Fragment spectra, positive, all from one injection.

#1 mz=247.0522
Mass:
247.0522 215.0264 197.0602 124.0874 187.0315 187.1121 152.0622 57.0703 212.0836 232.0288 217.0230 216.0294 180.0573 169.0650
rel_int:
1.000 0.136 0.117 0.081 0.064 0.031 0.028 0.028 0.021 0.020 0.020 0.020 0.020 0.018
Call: C14H12ClO2+; most likely C14H11ClO2 as [M+H]+. No structure assigned. RT = 199 s.
Annotated peaks: m/z 152.0622 C12H8+•; m/z 169.0650 C12H9O+ (loss of C2H3ClO); m/z 180.0573 C13H8O+•; m/z 187.0315 C12H8Cl+ (loss of C2H4O2); m/z 197.0602 C13H9O2+ (loss of CH3Cl); m/z 212.0836 C14H12O2+•; m/z 215.0264 C13H8ClO+ (loss of CH4O); m/z 232.0288 C13H9ClO2+•; m/z 247.0522 C14H12ClO2+ (precursor)
Structure candidates for C14H11ClO2 [M+H]+, most likely first: 22% methyl 4-(4-chlorophenyl)benzoate, COC(=O)c1ccc(-c2ccc(Cl)cc2)cc1; 21% methyl 2-chloro-5-phenylbenzoate, COC(=O)c1cc(-c2ccccc2)ccc1Cl; 4% methyl 4-(3-chlorophenyl)benzoate, COC(=O)c1ccc(-c2cccc(Cl)c2)cc1; 53% none of these

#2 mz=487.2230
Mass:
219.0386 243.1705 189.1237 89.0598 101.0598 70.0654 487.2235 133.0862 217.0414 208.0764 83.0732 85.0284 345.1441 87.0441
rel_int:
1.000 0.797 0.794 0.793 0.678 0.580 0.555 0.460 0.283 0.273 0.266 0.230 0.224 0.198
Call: Low-mass fragments fit 133.0862 C6H13O3+, 101.0598 C5H9O2+, 89.0598 C4H9O2+, 87.0441 C4H7O2+, 85.0284 C4H5O2+, 70.0654 C4H8N+. RT = 200 s

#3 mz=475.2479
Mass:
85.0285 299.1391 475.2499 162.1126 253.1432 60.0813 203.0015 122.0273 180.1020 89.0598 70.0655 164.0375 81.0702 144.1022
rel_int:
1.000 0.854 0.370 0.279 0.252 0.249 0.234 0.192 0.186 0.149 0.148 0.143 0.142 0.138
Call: Tentative formulas, best first: C22H39N2O7S+ (score 0.55, explains 89%). If C22H39N2O7S+: fragments: 253.1432 C14H21O4+, 203.0015 C7H7O5S+, 180.1020 C10H14NO2+, 164.0375 C5H10NO3S+, 162.1126 C7H16NO3+, 144.1022 C7H14NO2+, 122.0273 C3H8NO2S+, 89.0598 C4H9O2+, 85.0285 C4H5O2+, 81.0702 C6H9+, 70.0655 C4H8N+, 60.0813 C3H10N+. RT = 201 s

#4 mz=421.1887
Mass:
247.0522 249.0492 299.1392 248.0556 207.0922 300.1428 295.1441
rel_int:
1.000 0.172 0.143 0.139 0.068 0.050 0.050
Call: Tentative formulas, best first: C21H30N2O5P+ (score 0.27, explains 78%). RT = 202 s

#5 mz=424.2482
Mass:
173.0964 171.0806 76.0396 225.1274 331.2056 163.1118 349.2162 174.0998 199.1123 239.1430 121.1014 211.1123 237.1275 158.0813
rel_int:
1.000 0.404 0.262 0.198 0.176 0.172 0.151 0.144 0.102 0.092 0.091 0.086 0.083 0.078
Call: Best ion formula, uncertain: C26H34NO4+. RT = 203 s.
Annotated peaks: m/z 76.0396 C2H6NO2+; m/z 121.1014 C9H13+; m/z 158.0813 C7H12NO3+; m/z 163.1118 C11H15O+; m/z 171.0806 C12H11O+; m/z 173.0964 C12H13O+; m/z 199.1123 C14H15O+; m/z 211.1123 C15H15O+; m/z 225.1274 C16H17O+ (loss of C10H17NO3); m/z 237.1275 C17H17O+ (loss of C9H17NO3); m/z 239.1430 C17H19O+ (loss of C9H15NO3); m/z 331.2056 C24H27O+ (loss of C2H7NO3); m/z 349.2162 C24H29O2+ (loss of C2H5NO2)

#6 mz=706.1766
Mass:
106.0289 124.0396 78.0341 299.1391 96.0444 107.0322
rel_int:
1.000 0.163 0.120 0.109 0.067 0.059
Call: Best ion formula, uncertain: C36H28N5O11+. Likely class: Carboxylic acids and derivatives. RT = 205 s.
Annotated peaks: m/z 78.0341 C5H4N+; m/z 96.0444 C5H6NO+; m/z 106.0289 C6H4NO+; m/z 124.0396 C6H6NO2+

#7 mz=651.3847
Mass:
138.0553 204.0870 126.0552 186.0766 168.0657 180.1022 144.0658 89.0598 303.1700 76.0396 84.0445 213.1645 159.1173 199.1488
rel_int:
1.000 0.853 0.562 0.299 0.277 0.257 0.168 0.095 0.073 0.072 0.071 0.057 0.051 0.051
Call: Ion formula C34H55N2O10+; adduct and structure open. Likely class: Steroids and steroid derivatives. RT = 205 s.
Annotated peaks: m/z 76.0396 C2H6NO2+; m/z 84.0445 C4H6NO+; m/z 126.0552 C6H8NO2+; m/z 138.0553 C7H8NO2+; m/z 144.0658 C6H10NO3+; m/z 159.1173 C12H15+; m/z 168.0657 C8H10NO3+; m/z 180.1022 C10H14NO2+; m/z 186.0766 C8H12NO4+; m/z 199.1488 C15H19+; m/z 204.0870 C8H14NO5+; m/z 213.1645 C16H21+; m/z 303.1700 C17H23N2O3+
Structure candidates, most likely first: 21% CC(=O)NC1C(OC2CCC3(C)C(C2)CC(O)C2C3CC(O)C3(C)C(C(C)CCC(=O)NCC(=O)O)CCC23)OC(CO)C(O)C1O as [M+H-H2O]+; 7% CC(=O)NC1C(OC2CC3CC(=O)CCC3(C)C3CCC4(C)C(C(C)CCC(=O)NCC(=O)O)CCC4C23)OC(CO)C(O)C1O as [M+H]+ (in silico); 72% none of these

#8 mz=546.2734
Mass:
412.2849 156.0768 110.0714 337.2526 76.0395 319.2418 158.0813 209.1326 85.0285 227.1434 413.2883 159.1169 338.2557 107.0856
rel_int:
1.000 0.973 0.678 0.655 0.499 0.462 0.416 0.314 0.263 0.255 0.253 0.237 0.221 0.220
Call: Ion formula C26H44NO9S+; adduct and structure open. Likely class: Steroids and steroid derivatives. RT = 207 s.
Annotated peaks: m/z 76.0395 C2H6NO2+; m/z 85.0285 C4H5O2+; m/z 107.0856 C8H11+; m/z 158.0813 C7H12NO3+; m/z 159.1169 C12H15+; m/z 209.1326 C16H17+; m/z 227.1434 C16H19O+; m/z 319.2418 C24H31+; m/z 337.2526 C24H33O+

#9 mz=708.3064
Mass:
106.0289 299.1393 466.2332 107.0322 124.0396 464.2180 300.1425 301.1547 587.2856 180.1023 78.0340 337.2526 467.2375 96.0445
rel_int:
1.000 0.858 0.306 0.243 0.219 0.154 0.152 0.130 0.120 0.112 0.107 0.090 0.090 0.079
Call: Low-mass fragments fit 124.0396 C6H6NO2+, 96.0445 C5H6NO+, 78.0340 C5H4N+. RT = 208 s

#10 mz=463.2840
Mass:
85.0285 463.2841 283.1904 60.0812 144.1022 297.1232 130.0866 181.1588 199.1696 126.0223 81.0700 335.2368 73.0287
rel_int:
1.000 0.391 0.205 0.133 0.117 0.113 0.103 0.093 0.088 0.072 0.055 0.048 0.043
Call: Low-mass fragments fit 144.1022 C7H14NO2+, 130.0866 C6H12NO2+, 85.0285 C4H5O2+, 81.0700 C6H9+, 60.0812 C3H10N+. Tentative formulas, best first: C22H43N2O6S+ (score 0.22, explains 88%). RT = 209 s

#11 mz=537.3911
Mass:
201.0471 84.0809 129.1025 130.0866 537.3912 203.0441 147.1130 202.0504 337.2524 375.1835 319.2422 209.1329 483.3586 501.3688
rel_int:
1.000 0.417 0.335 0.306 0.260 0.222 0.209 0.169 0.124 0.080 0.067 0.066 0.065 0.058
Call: C30H53N2O6+; most likely C30H52N2O6 as [M+H]+. No structure assigned. RT = 209 s

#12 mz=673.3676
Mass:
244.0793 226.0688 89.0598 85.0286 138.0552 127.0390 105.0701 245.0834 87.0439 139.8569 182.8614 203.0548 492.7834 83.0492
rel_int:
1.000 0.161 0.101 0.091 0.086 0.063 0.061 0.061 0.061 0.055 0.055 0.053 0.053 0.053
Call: C34H54N2NaO10+; most likely C34H54N2O10 as [M+Na]+. No structure assigned. This ion alone may not settle the call. RT = 210 s.
Annotated peaks: m/z 83.0492 C5H7O+; m/z 85.0286 C4H5O2+; m/z 87.0439 C4H7O2+; m/z 105.0701 C8H9+; m/z 127.0390 C6H7O3+; m/z 138.0552 C7H8NO2+; m/z 203.0548 C8H11O6+; m/z 226.0688 C8H13NNaO5+; m/z 244.0793 C8H15NNaO6+

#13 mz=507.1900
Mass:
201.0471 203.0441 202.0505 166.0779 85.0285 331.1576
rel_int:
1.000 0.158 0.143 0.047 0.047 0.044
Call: Tentative formulas, best first: C19H37N2NaO8PS+ (score 0.43, explains 100%). RT = 212 s

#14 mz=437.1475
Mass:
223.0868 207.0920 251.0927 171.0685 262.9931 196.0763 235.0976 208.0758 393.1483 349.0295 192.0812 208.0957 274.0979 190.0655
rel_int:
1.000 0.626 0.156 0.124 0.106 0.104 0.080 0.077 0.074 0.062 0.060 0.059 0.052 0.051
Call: Tentative formulas, best first: C20H26N2O7P+ (score 0.23, explains 83%). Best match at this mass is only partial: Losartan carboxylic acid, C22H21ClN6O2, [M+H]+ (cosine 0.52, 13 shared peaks). RT = 213 s

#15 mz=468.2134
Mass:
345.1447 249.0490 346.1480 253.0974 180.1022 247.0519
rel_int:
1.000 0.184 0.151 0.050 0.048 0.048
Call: Best ion formula, uncertain: C25H30N3O6+. RT = 213 s.
Annotated peaks: m/z 180.1022 C10H14NO2+; m/z 253.0974 C15H13N2O2+; m/z 345.1447 C18H21N2O5+ (loss of C7H9NO)

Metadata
Sample origin: Homo sapiens
MS platform: Q Exactive
Preparation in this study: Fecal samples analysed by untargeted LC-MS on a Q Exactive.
Clinical group: inflammatory bowel disease
Material: feces
Project: IBD Stool Samples Metabolomics
